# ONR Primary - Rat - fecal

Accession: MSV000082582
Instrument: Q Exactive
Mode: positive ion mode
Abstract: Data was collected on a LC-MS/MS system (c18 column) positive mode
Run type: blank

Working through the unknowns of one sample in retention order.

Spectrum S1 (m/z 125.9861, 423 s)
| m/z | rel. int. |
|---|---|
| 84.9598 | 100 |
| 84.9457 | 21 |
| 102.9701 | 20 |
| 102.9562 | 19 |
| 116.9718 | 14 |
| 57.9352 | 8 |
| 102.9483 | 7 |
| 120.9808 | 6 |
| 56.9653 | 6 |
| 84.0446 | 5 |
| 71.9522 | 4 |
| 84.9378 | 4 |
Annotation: Likely inorganic or metal-containing ion.

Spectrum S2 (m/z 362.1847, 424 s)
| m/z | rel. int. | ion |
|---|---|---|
| 347.1613 | 100 | C21H21N3O2+• |
| 362.1852 | 47 | C22H24N3O2+ (precursor) |
| 90.9766 | 10 |  |
| 184.8896 | 6 |  |
| 356.6868 | 5 |  |
| 267.3195 | 5 |  |
| 158.9640 | 5 |  |
| 111.8496 | 5 |  |
| 73.9359 | 4 |  |
Annotation: Best ion formula, uncertain: C22H24N3O2+. This scan alone may not settle the call.
Ranked candidates for C22H23N3O2 [M+H]+: COc1ccc(-c2cc(-c3ccccc3)nc(N3CCCC3)n2)cc1OC: 10% | none of these: 90%

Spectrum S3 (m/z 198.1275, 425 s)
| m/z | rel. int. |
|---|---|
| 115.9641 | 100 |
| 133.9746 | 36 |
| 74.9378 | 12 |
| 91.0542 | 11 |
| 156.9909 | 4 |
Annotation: Composition C14H16N+; not identified further. Much of the strong signal is not assigned to this ion.

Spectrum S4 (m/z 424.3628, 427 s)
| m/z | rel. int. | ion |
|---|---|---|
| 89.0597 | 100 |  |
| 133.0859 | 45 |  |
| 57.0704 | 29 | C4H9+ |
| 71.0859 | 24 | C5H11+ |
| 85.1012 | 22 | C6H13+ |
| 407.3362 | 17 | C22H47O6+ |
| 239.1488 | 6 | C10H23O6+ |
| 177.1123 | 5 |  |
| 248.1427 | 4 |  |
| 99.1170 | 4 |  |
| 158.8411 | 3 |  |
| 107.0704 | 3 |  |
Annotation: [M+NH4]+ of C22H46O6; a weak lead is Laureth-5, CCCCCCCCCCCCOCCOCCOCCOCCOCCO or something close to it. Likely class: Organooxygen compounds.
Ranked candidates for C22H46O6 [M+NH4]+: Laureth-5, CCCCCCCCCCCCOCCOCCOCCOCCOCCO: 69% | CCCCCC(C)CCCCCOCCOCCOCCOCCOCCO: 7% | CCCCCCCCC(C)CCOCCOCCOCCOCCOCCO: 6% | CCCCCCC(C)CCCCOCCOCCOCCOCCOCCO: 3% | none of these: 15%

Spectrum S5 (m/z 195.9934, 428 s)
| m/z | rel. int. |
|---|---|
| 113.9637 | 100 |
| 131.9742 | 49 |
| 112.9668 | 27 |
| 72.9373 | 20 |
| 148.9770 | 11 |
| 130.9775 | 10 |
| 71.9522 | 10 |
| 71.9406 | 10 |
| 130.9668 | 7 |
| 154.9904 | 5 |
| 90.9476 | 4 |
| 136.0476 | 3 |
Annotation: Likely inorganic or metal-containing ion.

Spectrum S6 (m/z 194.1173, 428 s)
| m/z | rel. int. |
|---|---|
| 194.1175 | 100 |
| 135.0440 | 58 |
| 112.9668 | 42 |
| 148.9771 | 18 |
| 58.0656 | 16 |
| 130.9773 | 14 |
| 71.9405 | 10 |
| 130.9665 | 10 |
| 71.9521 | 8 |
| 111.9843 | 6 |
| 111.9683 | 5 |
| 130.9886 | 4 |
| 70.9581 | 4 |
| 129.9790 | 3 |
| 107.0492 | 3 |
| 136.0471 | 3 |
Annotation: C11H16NO2+; most likely C11H16NO2 as [M]+. No structure assigned.

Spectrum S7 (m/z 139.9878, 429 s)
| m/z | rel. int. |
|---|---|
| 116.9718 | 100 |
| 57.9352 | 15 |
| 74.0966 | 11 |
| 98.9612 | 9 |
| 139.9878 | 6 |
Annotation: Likely inorganic or metal-containing ion.

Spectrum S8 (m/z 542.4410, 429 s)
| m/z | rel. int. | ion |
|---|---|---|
| 283.2629 | 100 | C18H35O2+ |
| 215.1277 | 87 | C11H19O4+ |
| 542.4413 | 24 | C31H60NO6+ (precursor) |
| 284.2666 | 9 |  |
| 97.1010 | 4 | C7H13+ |
Annotation: Best ion formula, uncertain: C31H60NO6+.
Ranked candidates for C31H60NO6 [M]+: CCCCCCCCCCCCCCCC(=O)OCC[N+](C)(C)CCOC(=O)CCCCCCCC(=O)O (in silico): 15% | none of these: 85%

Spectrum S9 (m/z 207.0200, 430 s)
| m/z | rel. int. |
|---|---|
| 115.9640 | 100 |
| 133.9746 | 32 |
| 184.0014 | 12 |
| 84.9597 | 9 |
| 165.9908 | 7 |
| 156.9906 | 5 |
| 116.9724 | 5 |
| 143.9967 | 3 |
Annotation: Likely inorganic or metal-containing ion.

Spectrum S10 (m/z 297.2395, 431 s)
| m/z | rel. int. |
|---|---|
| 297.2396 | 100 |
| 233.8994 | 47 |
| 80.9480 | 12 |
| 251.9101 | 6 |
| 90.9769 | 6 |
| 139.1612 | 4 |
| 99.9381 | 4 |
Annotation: Likely inorganic or metal-containing ion.

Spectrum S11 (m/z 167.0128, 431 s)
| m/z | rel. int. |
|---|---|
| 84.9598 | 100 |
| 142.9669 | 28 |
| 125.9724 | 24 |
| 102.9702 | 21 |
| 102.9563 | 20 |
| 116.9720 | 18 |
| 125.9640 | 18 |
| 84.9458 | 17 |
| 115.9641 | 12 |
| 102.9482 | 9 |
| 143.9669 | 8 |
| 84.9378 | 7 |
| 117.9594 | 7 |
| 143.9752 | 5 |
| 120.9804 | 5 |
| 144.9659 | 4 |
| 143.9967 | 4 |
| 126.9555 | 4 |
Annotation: Likely inorganic or metal-containing ion.

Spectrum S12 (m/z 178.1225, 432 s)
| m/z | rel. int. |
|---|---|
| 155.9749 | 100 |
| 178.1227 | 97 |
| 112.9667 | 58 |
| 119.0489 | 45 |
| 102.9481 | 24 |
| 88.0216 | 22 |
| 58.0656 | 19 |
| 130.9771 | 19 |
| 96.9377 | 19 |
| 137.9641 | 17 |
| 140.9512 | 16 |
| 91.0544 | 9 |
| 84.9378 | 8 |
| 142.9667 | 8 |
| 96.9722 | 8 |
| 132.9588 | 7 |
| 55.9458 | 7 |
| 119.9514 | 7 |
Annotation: Best ion formula, uncertain: C11H16NO+. Much of the strong signal is not assigned to this ion.

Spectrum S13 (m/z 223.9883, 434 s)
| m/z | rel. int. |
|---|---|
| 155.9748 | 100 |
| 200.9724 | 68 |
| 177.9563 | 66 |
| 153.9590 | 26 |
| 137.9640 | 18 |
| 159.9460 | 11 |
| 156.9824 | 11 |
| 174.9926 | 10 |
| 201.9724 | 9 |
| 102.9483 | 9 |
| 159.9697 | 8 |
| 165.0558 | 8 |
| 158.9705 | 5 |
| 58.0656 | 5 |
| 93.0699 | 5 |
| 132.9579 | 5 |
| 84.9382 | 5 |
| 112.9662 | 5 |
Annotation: Likely inorganic or metal-containing ion.

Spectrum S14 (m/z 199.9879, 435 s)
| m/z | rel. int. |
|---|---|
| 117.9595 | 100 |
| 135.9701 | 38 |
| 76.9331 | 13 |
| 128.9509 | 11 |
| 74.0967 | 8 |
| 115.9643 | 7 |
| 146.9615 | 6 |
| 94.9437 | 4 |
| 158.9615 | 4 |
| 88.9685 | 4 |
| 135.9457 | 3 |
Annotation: Likely inorganic or metal-containing ion.

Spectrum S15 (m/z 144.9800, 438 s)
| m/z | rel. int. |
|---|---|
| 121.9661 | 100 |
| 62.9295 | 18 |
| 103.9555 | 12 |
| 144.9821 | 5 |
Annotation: Likely inorganic or metal-containing ion. This scan alone may not settle the call.

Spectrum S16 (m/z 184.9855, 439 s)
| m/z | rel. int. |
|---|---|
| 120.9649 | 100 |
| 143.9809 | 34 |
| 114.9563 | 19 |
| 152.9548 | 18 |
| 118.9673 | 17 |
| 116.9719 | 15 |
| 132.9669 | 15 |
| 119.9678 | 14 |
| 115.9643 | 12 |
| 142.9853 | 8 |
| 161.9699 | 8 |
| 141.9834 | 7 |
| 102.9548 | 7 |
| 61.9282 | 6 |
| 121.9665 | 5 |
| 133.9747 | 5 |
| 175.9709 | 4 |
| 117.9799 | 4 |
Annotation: Likely inorganic or metal-containing ion.

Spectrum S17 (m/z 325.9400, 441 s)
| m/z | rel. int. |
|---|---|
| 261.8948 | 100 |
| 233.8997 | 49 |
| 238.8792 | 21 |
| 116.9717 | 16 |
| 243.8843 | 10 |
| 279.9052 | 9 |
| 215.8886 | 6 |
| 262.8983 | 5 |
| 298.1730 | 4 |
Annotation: Likely inorganic or metal-containing ion.

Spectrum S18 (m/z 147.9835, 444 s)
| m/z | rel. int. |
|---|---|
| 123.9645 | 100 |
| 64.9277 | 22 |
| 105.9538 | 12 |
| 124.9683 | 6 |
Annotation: Likely inorganic or metal-containing ion.

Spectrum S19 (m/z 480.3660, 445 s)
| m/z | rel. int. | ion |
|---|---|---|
| 480.3644 | 100 | C26H51NNaO5+ (precursor) |
| 292.2238 | 13 | C16H31NNaO2+ |
| 377.3767 | 8 | C24H50NaO+ |
| 58.9429 | 6 |  |
Annotation: Best ion formula, uncertain: C26H51NNaO5+.

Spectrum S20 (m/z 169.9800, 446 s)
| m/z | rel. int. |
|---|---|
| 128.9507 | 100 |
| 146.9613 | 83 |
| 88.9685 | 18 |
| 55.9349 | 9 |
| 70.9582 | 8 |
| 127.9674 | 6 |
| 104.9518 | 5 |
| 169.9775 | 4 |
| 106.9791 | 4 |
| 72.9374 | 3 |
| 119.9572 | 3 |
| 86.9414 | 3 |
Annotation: Likely inorganic or metal-containing ion.

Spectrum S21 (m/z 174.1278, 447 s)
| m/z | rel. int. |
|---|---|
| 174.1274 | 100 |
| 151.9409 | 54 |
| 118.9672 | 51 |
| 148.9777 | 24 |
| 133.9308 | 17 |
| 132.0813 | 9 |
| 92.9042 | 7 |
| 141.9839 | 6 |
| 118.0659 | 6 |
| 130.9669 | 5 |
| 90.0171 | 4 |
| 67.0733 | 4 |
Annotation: Best ion formula, uncertain: C12H16N+. This scan alone may not settle the call. Much of the strong signal is not assigned to this ion.

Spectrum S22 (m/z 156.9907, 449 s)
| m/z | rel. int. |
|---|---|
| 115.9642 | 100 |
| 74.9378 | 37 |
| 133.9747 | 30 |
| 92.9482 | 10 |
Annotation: Likely inorganic or metal-containing ion.

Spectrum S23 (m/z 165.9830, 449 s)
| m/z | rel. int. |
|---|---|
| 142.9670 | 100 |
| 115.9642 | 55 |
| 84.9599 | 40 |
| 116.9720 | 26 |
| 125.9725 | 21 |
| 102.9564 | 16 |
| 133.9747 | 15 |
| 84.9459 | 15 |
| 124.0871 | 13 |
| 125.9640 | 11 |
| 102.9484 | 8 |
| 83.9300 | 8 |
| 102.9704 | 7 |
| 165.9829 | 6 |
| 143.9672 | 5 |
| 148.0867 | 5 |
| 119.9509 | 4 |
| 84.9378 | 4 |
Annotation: Likely inorganic or metal-containing ion.

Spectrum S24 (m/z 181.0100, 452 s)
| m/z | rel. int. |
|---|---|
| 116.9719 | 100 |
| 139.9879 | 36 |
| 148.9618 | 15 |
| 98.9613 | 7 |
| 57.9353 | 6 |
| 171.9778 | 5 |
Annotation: Likely inorganic or metal-containing ion.

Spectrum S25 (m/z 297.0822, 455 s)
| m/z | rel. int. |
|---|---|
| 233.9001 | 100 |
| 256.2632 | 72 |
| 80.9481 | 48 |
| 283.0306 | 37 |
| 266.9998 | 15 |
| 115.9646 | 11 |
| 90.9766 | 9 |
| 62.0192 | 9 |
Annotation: Likely metal adduct ion. This scan alone may not settle the call.
